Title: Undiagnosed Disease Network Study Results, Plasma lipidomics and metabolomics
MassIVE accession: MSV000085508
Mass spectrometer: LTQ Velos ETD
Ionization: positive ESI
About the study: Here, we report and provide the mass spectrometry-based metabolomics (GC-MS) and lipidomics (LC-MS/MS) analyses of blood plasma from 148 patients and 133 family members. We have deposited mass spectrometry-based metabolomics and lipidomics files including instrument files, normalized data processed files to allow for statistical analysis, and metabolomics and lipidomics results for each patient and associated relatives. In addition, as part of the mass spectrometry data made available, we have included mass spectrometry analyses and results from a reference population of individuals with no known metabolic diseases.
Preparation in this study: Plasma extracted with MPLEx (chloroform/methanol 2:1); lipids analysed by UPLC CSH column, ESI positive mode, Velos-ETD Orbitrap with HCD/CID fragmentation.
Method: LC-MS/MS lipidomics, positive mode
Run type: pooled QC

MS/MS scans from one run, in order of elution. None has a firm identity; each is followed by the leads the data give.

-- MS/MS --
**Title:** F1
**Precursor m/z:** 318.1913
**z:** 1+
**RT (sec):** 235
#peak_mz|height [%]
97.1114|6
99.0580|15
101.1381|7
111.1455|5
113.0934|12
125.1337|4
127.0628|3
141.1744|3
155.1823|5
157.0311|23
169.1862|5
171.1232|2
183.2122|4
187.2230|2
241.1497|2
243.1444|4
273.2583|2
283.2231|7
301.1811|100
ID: The ion is C15H28NO6+. A better scan would help confirm this. Much of the strong signal is not assigned to this ion.

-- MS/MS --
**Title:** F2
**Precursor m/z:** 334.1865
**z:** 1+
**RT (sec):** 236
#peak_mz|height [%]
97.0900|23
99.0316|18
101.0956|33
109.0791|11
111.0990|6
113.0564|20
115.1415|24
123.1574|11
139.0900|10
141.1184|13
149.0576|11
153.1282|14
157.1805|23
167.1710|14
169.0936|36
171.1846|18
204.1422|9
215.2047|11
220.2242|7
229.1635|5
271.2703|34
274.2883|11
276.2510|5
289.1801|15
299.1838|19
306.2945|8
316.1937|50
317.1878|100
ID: Best ion formula, uncertain: C15H28NO7+. A better scan would help confirm this.

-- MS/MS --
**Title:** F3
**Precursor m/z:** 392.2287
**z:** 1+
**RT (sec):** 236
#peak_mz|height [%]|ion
95.0855|16|C7H11+
97.0647|75|C6H9O+
99.0441|100|C5H7O2+
99.0807|17|C6H11O+
101.0597|51|C5H9O2+
109.0651|19|C7H9O+
109.1016|14|C8H13+
111.0443|15|C6H7O2+
111.0809|22|C7H11O+
113.0599|54|C6H9O2+
115.0756|63|C6H11O2+
116.0477|9|
117.8709|11|
123.0807|23|C8H11O+
125.0596|19|C7H9O2+
127.0752|17|C7H11O2+
131.0704|16|C6H11O3+
131.8455|10|
137.8643|9|
139.0763|18|C8H11O2+
139.1360|11|
141.0913|21|C8H13O2+
149.0249|12|
157.0864|15|C8H13O3+
210.2678|12|
295.3619|10|
345.4155|13|
374.2478|22|
ID: Best ion formula, uncertain: C18H34NO8+.

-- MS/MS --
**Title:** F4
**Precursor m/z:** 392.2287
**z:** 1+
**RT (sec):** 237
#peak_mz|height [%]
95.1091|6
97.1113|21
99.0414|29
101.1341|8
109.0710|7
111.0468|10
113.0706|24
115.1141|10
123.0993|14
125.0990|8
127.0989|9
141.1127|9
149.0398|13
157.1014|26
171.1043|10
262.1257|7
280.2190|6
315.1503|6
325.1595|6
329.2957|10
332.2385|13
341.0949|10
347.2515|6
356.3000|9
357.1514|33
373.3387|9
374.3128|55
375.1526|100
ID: Best ion formula, uncertain: C18H34NO8+. A better scan would help confirm this. Much of the strong signal is not assigned to this ion.

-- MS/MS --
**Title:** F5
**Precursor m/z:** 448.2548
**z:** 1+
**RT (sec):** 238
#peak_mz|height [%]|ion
95.0856|17|C7H11+
97.0647|100|C6H9O+
99.0441|81|C5H7O2+
99.0799|8|C6H11O+
101.0597|34|C5H9O2+
109.0650|37|C7H9O+
111.0444|15|C6H7O2+
111.0805|21|C7H11O+
113.0597|51|C6H9O2+
115.0755|72|C6H11O2+
123.0808|27|C8H11O+
123.1171|6|C9H15+
125.0600|22|C7H9O2+
125.0949|6|
127.0754|15|C7H11O2+
129.0546|7|C6H9O3+
131.0705|33|C6H11O3+
137.0963|9|C9H13O+
139.0752|9|C8H11O2+
141.0910|23|C8H13O2+
153.0910|7|C9H13O2+
157.0858|16|C8H13O3+
165.0907|10|C10H13O2+
169.0864|76|C9H13O3+
187.0961|10|C9H15O4+
301.1595|8|
318.1904|16|C15H28NO6+ (loss of C6H10O3)
392.1039|23|
ID: Best ion formula, uncertain: C21H38NO9+.

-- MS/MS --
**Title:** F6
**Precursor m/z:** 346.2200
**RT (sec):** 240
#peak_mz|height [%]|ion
97.0649|44|C6H9O+
99.0441|40|C5H7O2+
101.0596|25|C5H9O2+
109.0650|8|C7H9O+
111.0443|8|C6H7O2+
111.0803|17|C7H11O+
113.0597|100|C6H9O2+
115.0753|20|C6H11O2+
121.1019|9|C9H13+
123.0805|21|C8H11O+
125.0597|12|C7H9O2+
125.0965|8|C8H13O+
141.0912|9|C8H13O2+
155.0706|6|C8H11O3+ (loss of C9H21NO3)
157.0855|10|C8H13O3+ (loss of C9H19NO3)
167.1068|10|C10H15O2+ (loss of C7H17NO4)
169.0860|18|C9H13O3+ (loss of C8H19NO3)
185.0806|14|C9H13O4+ (loss of C8H19NO2)
204.1119|12|
219.8694|5|
251.1271|7|C14H19O4+ (loss of C3H13NO2)
277.0497|6|
283.1562|11|
311.1500|15|
314.1590|20|
329.1598|14|
329.1919|7|
ID: Likely formula C17H28O6 ([M+NH4]+, ion C17H32NO6+).

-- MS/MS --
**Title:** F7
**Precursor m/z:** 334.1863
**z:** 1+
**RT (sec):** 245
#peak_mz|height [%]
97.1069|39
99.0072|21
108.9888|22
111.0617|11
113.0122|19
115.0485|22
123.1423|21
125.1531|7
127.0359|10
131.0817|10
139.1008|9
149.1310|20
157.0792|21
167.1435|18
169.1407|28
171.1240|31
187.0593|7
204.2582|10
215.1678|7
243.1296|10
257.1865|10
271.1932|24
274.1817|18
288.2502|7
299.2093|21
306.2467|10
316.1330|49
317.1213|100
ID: The ion is C15H28NO7+. A better scan would help confirm this.

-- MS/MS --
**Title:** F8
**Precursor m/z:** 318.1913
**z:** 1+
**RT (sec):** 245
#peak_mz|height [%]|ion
95.0859|7|C7H11+
97.0648|49|C6H9O+
99.0441|100|C5H7O2+
101.0597|17|C5H9O2+
109.0649|6|C7H9O+
109.1014|3|
111.0441|5|C6H7O2+
111.0808|6|C7H11O+
113.0598|11|C6H9O2+
113.0960|2|
115.0755|34|C6H11O2+
123.0805|10|C8H11O+ (loss of C7H17NO5)
125.0601|7|C7H9O2+ (loss of C8H19NO4)
125.0972|3|
127.0756|4|C7H11O2+ (loss of C8H17NO4)
137.0967|4|C9H13O+ (loss of C6H15NO5)
141.0912|8|C8H13O2+ (loss of C7H15NO4)
143.0712|4|C7H11O3+ (loss of C8H17NO3)
145.0501|6|C6H9O4+ (loss of C9H19NO2)
157.0863|41|C8H13O3+ (loss of C7H15NO3)
165.0914|6|C10H13O2+ (loss of C5H15NO4)
169.0863|4|
203.0935|3|
318.1897|8|C15H28NO6+ precursor
ID: Likely formula C15H24O6 ([M+NH4]+, ion C15H28NO6+).
Candidates for C15H24O6 [M+NH4]+, with the chance of each: CC=COC1C(C2COC(C)(C)O2)OC2OC(C)(C)OC21, p=0.11; not listed, p=0.89

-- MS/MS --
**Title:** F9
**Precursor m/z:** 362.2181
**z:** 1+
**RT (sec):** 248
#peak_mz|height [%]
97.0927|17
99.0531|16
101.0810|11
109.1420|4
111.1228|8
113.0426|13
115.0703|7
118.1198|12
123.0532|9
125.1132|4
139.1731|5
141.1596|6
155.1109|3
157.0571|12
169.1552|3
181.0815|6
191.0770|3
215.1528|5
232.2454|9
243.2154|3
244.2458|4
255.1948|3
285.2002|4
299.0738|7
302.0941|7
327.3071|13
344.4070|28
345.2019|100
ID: Best ion formula, uncertain: C17H32NO7+. A better scan would help confirm this. Much of the strong signal is not assigned to this ion.

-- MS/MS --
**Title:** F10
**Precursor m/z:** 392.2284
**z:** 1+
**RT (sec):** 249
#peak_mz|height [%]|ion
95.0849|32|C7H11+
97.0648|84|C6H9O+
99.0441|100|C5H7O2+
101.0597|70|C5H9O2+
107.0845|18|
109.0646|23|C7H9O+
109.1013|27|C8H13+
111.0445|30|C6H7O2+
111.0806|38|C7H11O+
113.0599|89|C6H9O2+
115.0755|77|C6H11O2+
117.9543|15|
121.1003|20|
123.0811|45|C8H11O+
125.0603|19|C7H9O2+
131.0707|40|C6H11O3+
133.1289|15|
139.0765|21|C8H11O2+
140.8153|13|
141.0913|38|C8H13O2+
149.0235|19|C8H5O3+
154.1137|15|
157.0862|27|C8H13O3+
164.1069|25|C10H14NO+
294.7233|18|
304.1059|13|
336.0452|23|
374.3008|26|
ID: Best ion formula, uncertain: C18H34NO8+.

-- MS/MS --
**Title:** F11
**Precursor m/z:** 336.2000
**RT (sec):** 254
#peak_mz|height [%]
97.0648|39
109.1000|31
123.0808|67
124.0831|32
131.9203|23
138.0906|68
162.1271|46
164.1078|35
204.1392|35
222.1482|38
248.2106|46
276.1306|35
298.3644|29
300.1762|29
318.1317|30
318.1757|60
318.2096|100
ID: Low-mass fragments fit 164.1078 C10H14NO+, 162.1271 C11H16N+, 123.0808 C8H11O+.

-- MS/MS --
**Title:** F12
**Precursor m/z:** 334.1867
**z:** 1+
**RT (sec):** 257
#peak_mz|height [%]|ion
97.0648|100|C6H9O+
99.0441|61|C5H7O2+
101.0594|48|C5H9O2+
109.0645|36|C7H9O+
111.0444|17|C6H7O2+
111.0813|17|C7H11O+
113.0599|43|C6H9O2+
115.0753|45|C6H11O2+
123.0803|34|C8H11O+
131.0704|33|C6H11O3+
141.0927|14|
157.8029|15|
169.0861|53|C9H13O3+ (loss of C6H15NO4)
172.2221|12|
215.1282|30|C11H19O4+ (loss of C4H9NO3)
248.0481|11|
256.2012|12|
281.8722|11|
316.1861|16|
ID: Likely formula C15H24O7 ([M+NH4]+, ion C15H28NO7+). A better scan would help confirm this.

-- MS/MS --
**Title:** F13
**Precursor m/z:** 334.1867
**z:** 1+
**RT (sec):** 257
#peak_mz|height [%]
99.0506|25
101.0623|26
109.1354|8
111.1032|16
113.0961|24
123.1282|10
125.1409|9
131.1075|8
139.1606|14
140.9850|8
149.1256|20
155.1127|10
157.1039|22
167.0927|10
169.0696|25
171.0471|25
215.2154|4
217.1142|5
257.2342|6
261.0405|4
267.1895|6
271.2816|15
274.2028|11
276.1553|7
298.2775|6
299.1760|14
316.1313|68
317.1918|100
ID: The ion is C15H28NO7+. A better scan would help confirm this. Much of the strong signal is not assigned to this ion.

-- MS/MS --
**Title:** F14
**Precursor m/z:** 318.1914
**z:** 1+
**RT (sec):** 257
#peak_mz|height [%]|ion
95.0855|7|C7H11+
97.0647|44|C6H9O+
99.0440|100|C5H7O2+
101.0597|17|C5H9O2+
107.0842|2|
109.0648|5|C7H9O+
109.1012|4|
111.0440|5|C6H7O2+
111.0805|3|
113.0597|11|C6H9O2+
115.0754|35|C6H11O2+
123.0805|9|C8H11O+ (loss of C7H17NO5)
125.0599|5|C7H9O2+ (loss of C8H19NO4)
125.0964|2|
127.0757|4|
137.0959|6|C9H13O+ (loss of C6H15NO5)
141.0915|7|C8H13O2+ (loss of C7H15NO4)
142.0979|2|
142.9121|2|
143.0698|2|
145.0500|5|C6H9O4+ (loss of C9H19NO2)
153.0896|3|
155.0713|3|
157.0861|41|C8H13O3+ (loss of C7H15NO3)
165.0915|4|
169.0860|6|C9H13O3+ (loss of C6H15NO3)
199.1700|3|
318.1901|8|C15H28NO6+ precursor
ID: Likely formula C15H24O6 ([M+NH4]+, ion C15H28NO6+).
Candidates for C15H24O6 [M+NH4]+, with the chance of each: CC=COC1C(C2COC(C)(C)O2)OC2OC(C)(C)OC21, p=0.11; not listed, p=0.89

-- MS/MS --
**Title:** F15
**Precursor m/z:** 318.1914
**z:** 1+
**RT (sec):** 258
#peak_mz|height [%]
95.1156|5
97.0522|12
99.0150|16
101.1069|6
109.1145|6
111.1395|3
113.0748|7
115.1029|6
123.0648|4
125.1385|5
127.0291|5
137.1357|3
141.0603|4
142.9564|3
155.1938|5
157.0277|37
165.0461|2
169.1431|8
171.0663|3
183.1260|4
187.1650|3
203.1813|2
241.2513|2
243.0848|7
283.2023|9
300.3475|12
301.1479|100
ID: The ion is C15H28NO6+. A better scan would help confirm this. Much of the strong signal is not assigned to this ion.

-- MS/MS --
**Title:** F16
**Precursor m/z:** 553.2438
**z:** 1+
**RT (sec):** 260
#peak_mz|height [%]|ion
99.0439|9|C5H7O2+
121.0615|9|
123.0416|31|C5H8NaO2+
137.0578|15|C6H10NaO2+
177.0898|9|C9H14NaO2+
179.0679|7|C8H12NaO3+
181.0846|11|C8H14NaO3+
193.0846|10|C9H14NaO3+
195.0418|21|C11H8NaO2+
206.8752|6|
207.1001|7|C10H16NaO3+
209.0782|15|C9H14NaO4+
223.0935|12|C10H16NaO4+
237.1098|20|C11H18NaO4+
251.0894|8|C11H16NaO5+
251.1255|16|C12H20NaO4+
277.1413|8|C14H22NaO4+
307.1523|7|C15H24NaO5+
309.1332|12|C16H21O6+
309.1680|9|C15H26NaO5+
365.1634|8|
369.1815|9|C24H26NaO2+ (loss of C5H12O7)
423.2029|8|C22H31O8+ (loss of C7H7NaO)
423.2345|7|
439.1296|39|
439.2303|7|
495.1913|100|
553.2520|21|
ID: Best ion formula, uncertain: C29H38NaO9+. A better scan would help confirm this.

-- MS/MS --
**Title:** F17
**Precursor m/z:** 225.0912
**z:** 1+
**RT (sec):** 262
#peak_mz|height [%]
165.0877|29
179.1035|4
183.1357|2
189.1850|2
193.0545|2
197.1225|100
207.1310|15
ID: The ion is C15H13O2+. A better scan would help confirm this. Much of the strong signal is not assigned to this ion.

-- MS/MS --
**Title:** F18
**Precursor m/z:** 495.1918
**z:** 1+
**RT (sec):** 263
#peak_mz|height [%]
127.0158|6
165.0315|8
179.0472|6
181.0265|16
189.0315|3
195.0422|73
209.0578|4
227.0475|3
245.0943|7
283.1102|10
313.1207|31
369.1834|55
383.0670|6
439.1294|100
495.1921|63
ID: Ranked ion formulas (unconfirmed): C21H37O9P2+ (100% of fragment height). Precursor loses C4H8 to 439.1294.

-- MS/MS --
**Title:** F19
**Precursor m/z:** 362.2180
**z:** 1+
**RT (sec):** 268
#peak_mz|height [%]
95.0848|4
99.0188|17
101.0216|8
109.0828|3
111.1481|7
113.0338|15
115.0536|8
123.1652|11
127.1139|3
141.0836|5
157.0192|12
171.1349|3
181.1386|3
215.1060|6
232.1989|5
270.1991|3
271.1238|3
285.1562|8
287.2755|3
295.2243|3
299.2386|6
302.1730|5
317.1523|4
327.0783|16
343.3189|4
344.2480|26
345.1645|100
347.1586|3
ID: The ion is C17H32NO7+. A better scan would help confirm this. Much of the strong signal is not assigned to this ion.
